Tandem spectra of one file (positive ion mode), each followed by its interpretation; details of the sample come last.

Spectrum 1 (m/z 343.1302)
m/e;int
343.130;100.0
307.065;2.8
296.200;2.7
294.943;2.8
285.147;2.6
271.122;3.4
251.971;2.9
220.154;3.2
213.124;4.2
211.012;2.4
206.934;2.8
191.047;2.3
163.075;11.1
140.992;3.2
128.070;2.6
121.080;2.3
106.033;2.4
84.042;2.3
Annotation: Tentative composition C18H19N2O5+. This scan alone may not settle the call. Retention time: 2.3 min.

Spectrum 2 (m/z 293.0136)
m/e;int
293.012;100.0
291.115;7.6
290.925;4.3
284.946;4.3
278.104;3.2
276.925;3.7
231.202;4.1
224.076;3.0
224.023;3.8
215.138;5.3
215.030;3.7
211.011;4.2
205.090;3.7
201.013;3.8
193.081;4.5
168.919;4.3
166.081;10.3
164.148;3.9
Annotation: Tentative composition C9H10N4NaO2S2+. This scan alone may not settle the call. Retention time: 2.3 min.

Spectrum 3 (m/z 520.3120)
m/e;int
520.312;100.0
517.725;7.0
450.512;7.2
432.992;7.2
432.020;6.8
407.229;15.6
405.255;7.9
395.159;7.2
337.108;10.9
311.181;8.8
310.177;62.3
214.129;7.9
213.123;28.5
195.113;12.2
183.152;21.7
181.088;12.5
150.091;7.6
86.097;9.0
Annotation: Ion C26H42N5O6+, likely [M+H]+ of C26H41N5O6; structure open. Likely class: Polypeptides. This scan alone may not settle the call. (p = 0.90). Retention time: 2.3 min.
Structure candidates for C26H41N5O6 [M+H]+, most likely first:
0.10 CCC(C)C(N)C(=O)N1CCCC1C(=O)N1CCCC1C(=O)N1CCCC1C(=O)N1CCCC1C(=O)O (in silico)
0.07 CC(C)CC(N)C(=O)N1CCCC1C(=O)N1CCCC1C(=O)N1CCCC1C(=O)N1CCCC1C(=O)O (in silico)
0.83 none of these
Peaks:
520.312 = precursor
407.229 = C20H31N4O5+
213.123 = C10H17N2O3+
195.113 = C10H15N2O2+
181.088 = C13H11N+•
150.091 = C9H12NO+
86.097 = C5H12N+

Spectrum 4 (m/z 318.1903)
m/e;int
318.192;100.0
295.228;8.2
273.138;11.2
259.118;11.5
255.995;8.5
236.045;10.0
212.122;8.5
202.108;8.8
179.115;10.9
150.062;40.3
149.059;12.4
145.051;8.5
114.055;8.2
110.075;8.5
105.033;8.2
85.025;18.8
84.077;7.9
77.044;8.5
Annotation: Ion formula C15H28NO6+; adduct and structure open. This scan alone may not settle the call. Retention time: 2.1 min.

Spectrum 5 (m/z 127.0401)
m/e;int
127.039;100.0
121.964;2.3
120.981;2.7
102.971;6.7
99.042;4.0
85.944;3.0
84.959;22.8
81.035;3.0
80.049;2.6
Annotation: Likely inorganic or metal-containing ion. This scan alone may not settle the call. (p = 0.78). Retention time: 1.2 min.

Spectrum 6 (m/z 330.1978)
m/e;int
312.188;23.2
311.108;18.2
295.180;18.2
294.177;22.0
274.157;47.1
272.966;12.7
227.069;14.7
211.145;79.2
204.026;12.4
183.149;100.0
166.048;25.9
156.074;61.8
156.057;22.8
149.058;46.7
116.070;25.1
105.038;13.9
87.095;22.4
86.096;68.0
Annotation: Neutral losses: 2 H2O to 294.177. Fragments with one fitting formula: 86.096 C5H12N+. Commonly read as 86.096 (leucine or isoleucine immonium), though other structures fit. No formula scored well. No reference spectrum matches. Retention time: 1.9 min.

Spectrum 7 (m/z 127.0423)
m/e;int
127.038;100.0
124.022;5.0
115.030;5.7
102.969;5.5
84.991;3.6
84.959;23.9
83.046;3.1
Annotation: Likely inorganic or metal-containing ion. This scan alone may not settle the call. (p = 0.77). Retention time: 1.2 min.

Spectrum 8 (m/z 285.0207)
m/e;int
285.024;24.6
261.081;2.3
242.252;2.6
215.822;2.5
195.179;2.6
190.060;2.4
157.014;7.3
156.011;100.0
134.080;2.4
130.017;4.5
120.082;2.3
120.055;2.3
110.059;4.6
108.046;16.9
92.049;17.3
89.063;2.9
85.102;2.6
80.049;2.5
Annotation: [M+H]+ of C10H9ClN4O2S, probably Sulfachloropyridazine, Nc1ccc(S(=O)(=O)Nc2ccc(Cl)nn2)cc1. Likely class: Benzene and substituted derivatives. (p = 0.87). Retention time: 2.6 min.
Structure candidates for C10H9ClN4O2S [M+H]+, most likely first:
0.87 Sulfachloropyridazine, Nc1ccc(S(=O)(=O)Nc2ccc(Cl)nn2)cc1
0.04 Sulfaclozine, Nc1ccc(S(=O)(=O)Nc2cncc(Cl)n2)cc1
0.09 none of these
Peaks:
285.024 = precursor
156.011 = C6H6NO2S+ (*S(=O)(=O)c1ccc(N)cc1)
130.017 = C4H5ClN3+ (*Nc1ccc(Cl)nn1)
110.059 = C6H8NO+
92.049 = C6H6N+ (*c1ccc(N)cc1)

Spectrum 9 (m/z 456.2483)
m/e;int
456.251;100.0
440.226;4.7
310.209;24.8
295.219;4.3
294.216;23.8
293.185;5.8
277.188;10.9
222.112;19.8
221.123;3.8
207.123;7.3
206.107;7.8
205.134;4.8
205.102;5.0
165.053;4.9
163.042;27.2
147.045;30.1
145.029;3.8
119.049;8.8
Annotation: Tentative composition C25H34N3O5+. (p = 0.77). Retention time: 2.5 min.
Peaks:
456.251 = precursor
293.185 = C16H25N2O3+
222.112 = C12H16NO3+
207.123 = C9H19O5+
205.102 = C16H13+
165.053 = C7H7N3O2+•
147.045 = C9H7O2+
145.029 = C9H5O2+
119.049 = C8H7O+

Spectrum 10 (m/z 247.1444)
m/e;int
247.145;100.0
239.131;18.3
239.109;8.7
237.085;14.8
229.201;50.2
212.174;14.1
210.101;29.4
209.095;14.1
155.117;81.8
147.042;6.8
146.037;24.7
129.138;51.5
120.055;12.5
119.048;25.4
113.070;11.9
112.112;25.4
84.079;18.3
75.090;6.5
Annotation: Tentative composition C14H19N2O2+. This scan alone may not settle the call. Retention time: 2.5 min.

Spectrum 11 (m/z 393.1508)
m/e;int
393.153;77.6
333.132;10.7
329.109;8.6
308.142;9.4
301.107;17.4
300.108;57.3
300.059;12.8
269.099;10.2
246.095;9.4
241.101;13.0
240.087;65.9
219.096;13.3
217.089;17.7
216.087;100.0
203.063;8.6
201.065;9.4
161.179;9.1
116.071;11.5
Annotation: Tentative composition C16H21N6O6+. This scan alone may not settle the call. (p = 0.71). Retention time: 2.3 min.
Structure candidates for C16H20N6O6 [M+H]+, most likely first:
0.25 COC(=O)NC(C(=O)OC)C(O)Cc1c(C)nc2n(C)c3nc[nH]c3c(=O)n12
0.75 none of these
Peaks:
393.153 = precursor
300.108 = C14H14N5O3+ loss of C2H7NO3
269.099 = C9H13N6O4+
201.065 = C11H9N2O2+
116.071 = C5H10NO2+

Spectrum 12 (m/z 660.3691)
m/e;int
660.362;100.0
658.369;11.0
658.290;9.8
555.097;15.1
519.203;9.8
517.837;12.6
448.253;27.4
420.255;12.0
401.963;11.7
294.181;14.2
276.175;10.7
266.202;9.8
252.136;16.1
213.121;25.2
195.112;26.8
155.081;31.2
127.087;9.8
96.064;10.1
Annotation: Fragments with one fitting formula: 127.087 C6H11N2O+. No formula scored well. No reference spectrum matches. Retention time: 2.2 min.

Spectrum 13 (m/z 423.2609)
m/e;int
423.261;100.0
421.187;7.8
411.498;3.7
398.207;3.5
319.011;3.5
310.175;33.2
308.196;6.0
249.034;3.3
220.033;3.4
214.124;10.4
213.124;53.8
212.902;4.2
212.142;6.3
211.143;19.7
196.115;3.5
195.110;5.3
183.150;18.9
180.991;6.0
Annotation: Ion C21H35N4O5+, likely [M+H]+ of C21H34N4O5; structure open. Likely class: Polypeptides. This scan alone may not settle the call. (p = 0.93). Retention time: 1.9 min.
Structure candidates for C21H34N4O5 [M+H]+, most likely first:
0.11 CC(C)CC(N)C(=O)N1CCCC1C(=O)N1CCCC1C(=O)N1CCCC1C(=O)O (in silico)
0.08 CCC(C)C(N)C(=O)N1CCCC1C(=O)N1CCCC1C(=O)N1CCCC1C(=O)O (in silico)
0.81 none of these
Peaks:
423.261 = precursor
310.175 = C15H24N3O4+
308.196 = C16H26N3O3+
213.124 = C10H17N2O3+

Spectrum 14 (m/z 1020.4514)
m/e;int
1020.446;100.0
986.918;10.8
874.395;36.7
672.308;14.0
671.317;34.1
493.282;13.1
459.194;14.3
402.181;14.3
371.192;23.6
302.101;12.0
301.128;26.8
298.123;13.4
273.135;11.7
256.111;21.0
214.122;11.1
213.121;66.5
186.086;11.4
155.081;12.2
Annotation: Neutral losses: C6H10O4 to 874.395. Fragments with one fitting formula: 155.081 C7H11N2O2+. No formula scored well. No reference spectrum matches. Retention time: 2.5 min.

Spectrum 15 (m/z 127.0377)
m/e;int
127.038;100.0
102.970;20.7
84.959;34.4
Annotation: Likely inorganic or metal-containing ion. This scan alone may not settle the call. (p = 0.65). Retention time: 1.8 min.

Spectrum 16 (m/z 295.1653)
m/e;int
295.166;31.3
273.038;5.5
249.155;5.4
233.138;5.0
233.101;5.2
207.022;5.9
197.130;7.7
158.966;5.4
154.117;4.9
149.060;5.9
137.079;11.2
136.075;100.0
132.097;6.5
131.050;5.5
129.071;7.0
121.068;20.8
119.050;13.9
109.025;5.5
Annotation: [M+H]+ of C15H22N2O4; a weak lead is H-Tyr-Ile-OH, CCC(C)C(NC(=O)C(N)Cc1ccc(O)cc1)C(=O)O or something close to it. (p = 0.60). Retention time: 1.9 min.
Structure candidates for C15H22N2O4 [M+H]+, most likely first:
0.15 H-Tyr-Ile-OH, CCC(C)C(NC(=O)C(N)Cc1ccc(O)cc1)C(=O)O
0.06 H-Tyr-Leu-OH, CC(C)CC(NC(=O)C(N)Cc1ccc(O)cc1)C(=O)O
0.03 CCCCC(NC(=O)C(N)Cc1ccc(O)cc1)C(=O)O
0.76 none of these
Peaks:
295.166 = precursor
149.060 = C9H9O2+
136.075 = C8H10NO+
131.050 = C9H7O+

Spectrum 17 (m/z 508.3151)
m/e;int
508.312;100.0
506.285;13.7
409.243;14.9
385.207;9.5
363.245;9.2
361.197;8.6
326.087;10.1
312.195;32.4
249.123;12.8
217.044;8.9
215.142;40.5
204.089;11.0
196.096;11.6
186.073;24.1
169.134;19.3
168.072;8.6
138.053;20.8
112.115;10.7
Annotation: Fragments with one fitting formula: 169.134 C9H17N2O+. No formula scored well. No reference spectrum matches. Retention time: 2.2 min.

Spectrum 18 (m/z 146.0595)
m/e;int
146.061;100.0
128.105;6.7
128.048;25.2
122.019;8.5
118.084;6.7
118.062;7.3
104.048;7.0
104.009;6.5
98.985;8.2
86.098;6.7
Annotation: Ion formula C9H8NO+; adduct and structure open. This scan alone may not settle the call. Retention time: 2.2 min.

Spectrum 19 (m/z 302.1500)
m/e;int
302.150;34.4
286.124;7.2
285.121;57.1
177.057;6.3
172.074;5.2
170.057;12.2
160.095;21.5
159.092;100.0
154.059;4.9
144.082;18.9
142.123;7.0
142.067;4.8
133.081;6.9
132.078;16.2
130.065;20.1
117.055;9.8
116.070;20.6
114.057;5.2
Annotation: [M+H]+ of C16H19N3O3; a weak lead is trp-pro, NC(Cc1c[nH]c2ccccc12)C(=O)N1CCCC1C(=O)O or something close to it. This scan alone may not settle the call. (p = 0.69). Retention time: 2.4 min.
Structure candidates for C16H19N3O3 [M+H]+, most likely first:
0.40 trp-pro, NC(Cc1c[nH]c2ccccc12)C(=O)N1CCCC1C(=O)O
0.03 NC(Cc1cc2ccccc2[nH]1)C(=O)N1CCCC1C(=O)O
0.57 none of these
Peaks:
302.150 = precursor
159.092 = C10H11N2+
142.123 = C8H16NO+
130.065 = C9H8N+
117.055 = C5H9O3+
116.070 = C5H10NO2+

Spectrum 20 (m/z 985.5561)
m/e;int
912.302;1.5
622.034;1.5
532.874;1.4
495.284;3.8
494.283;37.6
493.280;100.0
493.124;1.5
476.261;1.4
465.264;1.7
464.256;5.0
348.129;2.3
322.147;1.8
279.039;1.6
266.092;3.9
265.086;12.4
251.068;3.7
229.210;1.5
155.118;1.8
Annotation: Tentative composition C56H73N8O8+. (p = 0.62). Retention time: 2.5 min.
Peaks:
265.086 = C17H13O3+

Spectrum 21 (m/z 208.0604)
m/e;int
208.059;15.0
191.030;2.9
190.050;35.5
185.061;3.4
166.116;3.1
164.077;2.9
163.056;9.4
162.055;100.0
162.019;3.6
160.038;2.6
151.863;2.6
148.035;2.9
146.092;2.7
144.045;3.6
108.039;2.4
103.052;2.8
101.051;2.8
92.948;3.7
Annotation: Ion C10H10NO4+, likely [M+H]+ of C10H9NO4; structure open. This scan alone may not settle the call. (p = 0.92). Retention time: 1.6 min.
Peaks:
208.059 = precursor
190.050 = C10H8NO3+ loss of H2O
162.055 = C9H8NO2+ loss of CH2O2

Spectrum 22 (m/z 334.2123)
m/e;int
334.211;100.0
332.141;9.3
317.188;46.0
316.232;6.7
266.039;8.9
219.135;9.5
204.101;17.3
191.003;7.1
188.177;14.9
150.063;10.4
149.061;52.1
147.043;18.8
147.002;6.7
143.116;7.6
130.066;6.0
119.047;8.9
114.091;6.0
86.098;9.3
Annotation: Ion formula C18H28N3O3+; adduct and structure open. This scan alone may not settle the call. Retention time: 2.2 min.

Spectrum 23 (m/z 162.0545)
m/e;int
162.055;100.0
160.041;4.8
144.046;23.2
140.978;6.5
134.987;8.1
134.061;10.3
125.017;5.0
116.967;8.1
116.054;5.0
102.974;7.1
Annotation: Tentative composition C9H8NO2+. This scan alone may not settle the call. Retention time: 1.6 min.

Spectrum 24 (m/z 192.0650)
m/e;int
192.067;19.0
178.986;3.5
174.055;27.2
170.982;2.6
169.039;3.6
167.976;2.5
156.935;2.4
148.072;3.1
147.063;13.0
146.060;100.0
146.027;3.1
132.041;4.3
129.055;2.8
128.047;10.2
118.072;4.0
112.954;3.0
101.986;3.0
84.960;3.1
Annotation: [M+H]+ of C10H9NO3; best candidate, uncertain: (2-oxo-2,3-dihydro-1H-indol-3-yl)acetic acid, O=C(O)CC1C(O)=Nc2ccccc21. This scan alone may not settle the call. (p = 0.57). Retention time: 2.2 min.
Structure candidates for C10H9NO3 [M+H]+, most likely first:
0.57 (2-oxo-2,3-dihydro-1H-indol-3-yl)acetic acid, O=C(O)CC1C(O)=Nc2ccccc21
0.04 5-hydroxyindole-3-acetic acid, O=C(O)Cc1c[nH]c2ccc(O)cc12
0.39 none of these
Peaks:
192.067 = precursor
174.055 = C10H8NO2+ loss of H2O
146.060 = C9H8NO+ loss of CH2O2

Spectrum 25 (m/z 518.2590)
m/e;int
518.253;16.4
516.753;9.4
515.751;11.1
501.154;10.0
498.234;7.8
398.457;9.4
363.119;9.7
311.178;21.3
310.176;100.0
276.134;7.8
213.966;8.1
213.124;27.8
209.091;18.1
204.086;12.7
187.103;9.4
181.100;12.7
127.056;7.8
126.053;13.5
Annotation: Ion C25H36N5O7+, likely [M+H]+ of C25H35N5O7; structure open. This scan alone may not settle the call. (p = 0.81). Retention time: 2.1 min.
Structure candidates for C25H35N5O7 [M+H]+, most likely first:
0.15 O=C1CCC(C(=O)N2CCCC2C(=O)N2CCCC2C(=O)N2CCCC2C(=O)N2CCCC2C(=O)O)N1 (in silico)
0.85 none of these
Peaks:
363.119 = C17H19N2O7+
310.176 = C15H24N3O4+
276.134 = C14H18N3O3+
209.091 = C10H13N2O3+
204.086 = C8H14NO5+
126.053 = C4H6N4O+•

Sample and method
Sample origin: Homo sapiens
Mass spectrometer: impact
Preparation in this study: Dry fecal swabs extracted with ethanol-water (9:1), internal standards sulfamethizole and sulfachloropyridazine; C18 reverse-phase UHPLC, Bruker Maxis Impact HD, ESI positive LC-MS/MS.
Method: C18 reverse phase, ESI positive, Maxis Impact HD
Time: day 0
Extract: ethanol-water (9:1)
Clinical group: healthy
Material: feces
Dataset: Malawi Legume Study
Keywords: Stool, metabolomics
